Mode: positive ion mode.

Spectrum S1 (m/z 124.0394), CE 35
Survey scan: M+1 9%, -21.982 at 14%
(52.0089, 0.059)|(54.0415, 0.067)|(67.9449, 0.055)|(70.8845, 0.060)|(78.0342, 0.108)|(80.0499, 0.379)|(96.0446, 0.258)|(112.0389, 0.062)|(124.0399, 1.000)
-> Likely nicotinic acid, O=C(O)c1cccnc1 (C6H5NO2, [M+H]+). Likely class: Pyridines and derivatives. Estimated probability 0.72. tR 4.5 min.
Possible structures for C6H5NO2 [M+H]+ (probability): nicotinic acid, O=C(O)c1cccnc1, p=0.72; Isonicotinic acid, O=C(O)c1ccncc1, p=0.07; 1,4-dihydrofuro[3,4-b]pyrrol-6-one, O=C1OCc2cc[nH]c21, p=0.03; something else, p=0.18
Fragment ions: 124.0399: C6H6NO2+ precursor; 96.0446: C5H6NO+; 80.0499: C5H6N+; 78.0342: C5H4N+

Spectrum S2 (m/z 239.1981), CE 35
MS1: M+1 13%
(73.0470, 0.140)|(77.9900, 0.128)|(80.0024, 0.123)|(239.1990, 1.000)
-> The ion is C13H28NaO2+. Another ion of the same compound would help confirm this. tR 4.5 min.

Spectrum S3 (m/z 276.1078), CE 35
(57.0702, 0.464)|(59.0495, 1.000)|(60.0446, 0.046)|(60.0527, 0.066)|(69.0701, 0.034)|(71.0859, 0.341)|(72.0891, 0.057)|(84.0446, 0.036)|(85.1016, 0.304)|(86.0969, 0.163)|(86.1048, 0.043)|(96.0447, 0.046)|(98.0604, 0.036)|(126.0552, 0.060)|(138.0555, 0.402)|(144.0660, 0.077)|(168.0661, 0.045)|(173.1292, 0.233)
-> Tentative composition C11H18NO7+. Estimated probability 0.77. The spectrum may be mixed. tR 4.5 min.
Possible structures (probability): CC(O)=NC1C2OCC(O2)C(O)C1OC(C)C(=O)O as [M+H]+, p=0.24; N-Acetylmuramic Acid, CC(=O)NC1C(O)OC(CO)C(O)C1OC(C)C(=O)O as [M+H-H2O]+, p=0.21; C=CC(=O)N(C(C)=O)C1C(O)OC(CO)C(O)C1O as [M+H]+, p=0.04; something else, p=0.51
Fragment ions: 168.0661: C8H10NO3+; 144.0660: C6H10NO3+; 138.0555: C7H8NO2+; 126.0552: C6H8NO2+; 96.0447: C5H6NO+; 86.0969: C5H12N+; 85.1016: C6H13+; 71.0859: C5H11+; 60.0446: C2H6NO+; 59.0495: C3H7O+; 57.0702: C4H9+

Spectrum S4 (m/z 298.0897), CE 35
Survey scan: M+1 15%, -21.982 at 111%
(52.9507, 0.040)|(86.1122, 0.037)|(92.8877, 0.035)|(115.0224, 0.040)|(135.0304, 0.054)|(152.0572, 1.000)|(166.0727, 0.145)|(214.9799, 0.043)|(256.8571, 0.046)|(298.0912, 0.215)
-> The ion is C11H17NNaO7+. A better scan would help confirm this. tR 4.5 min.

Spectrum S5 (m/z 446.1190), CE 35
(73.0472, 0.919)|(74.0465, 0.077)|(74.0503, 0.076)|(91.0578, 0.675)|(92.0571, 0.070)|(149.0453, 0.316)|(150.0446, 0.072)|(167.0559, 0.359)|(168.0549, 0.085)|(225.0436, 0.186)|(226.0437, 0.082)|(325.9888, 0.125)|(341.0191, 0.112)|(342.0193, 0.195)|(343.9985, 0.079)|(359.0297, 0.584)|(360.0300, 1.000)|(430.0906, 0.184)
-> Reads as siloxane background ion. Estimated probability 0.95. tR 4.5 min.

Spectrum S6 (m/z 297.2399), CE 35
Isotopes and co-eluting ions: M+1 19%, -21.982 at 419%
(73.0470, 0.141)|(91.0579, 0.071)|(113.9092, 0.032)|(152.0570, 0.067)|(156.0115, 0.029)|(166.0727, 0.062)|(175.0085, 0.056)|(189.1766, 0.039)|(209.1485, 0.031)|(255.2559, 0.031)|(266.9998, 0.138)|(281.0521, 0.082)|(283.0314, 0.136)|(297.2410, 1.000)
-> The ion is C16H34NaO3+. Another ion of the same compound would help confirm this. tR 4.5 min.

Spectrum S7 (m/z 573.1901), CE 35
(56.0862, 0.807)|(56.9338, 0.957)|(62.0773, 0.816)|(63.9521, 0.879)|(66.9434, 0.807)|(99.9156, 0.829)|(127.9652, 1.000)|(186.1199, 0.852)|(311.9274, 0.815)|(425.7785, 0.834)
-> Tentative composition C22H34N2NaO14+. Another ion of the same compound would help confirm this. Much of the strong signal is not assigned to this ion. tR 4.5 min.

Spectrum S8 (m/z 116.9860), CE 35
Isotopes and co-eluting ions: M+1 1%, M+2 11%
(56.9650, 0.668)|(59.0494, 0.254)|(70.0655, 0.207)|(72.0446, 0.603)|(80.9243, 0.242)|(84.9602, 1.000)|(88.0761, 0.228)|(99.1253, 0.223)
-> Reads as inorganic or metal-containing ion. A better scan would help confirm this. Estimated probability 0.78. tR 4.5 min.

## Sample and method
Species: Vibrio cholerae
Instrument: Thermo Fusion Orbitrap
Run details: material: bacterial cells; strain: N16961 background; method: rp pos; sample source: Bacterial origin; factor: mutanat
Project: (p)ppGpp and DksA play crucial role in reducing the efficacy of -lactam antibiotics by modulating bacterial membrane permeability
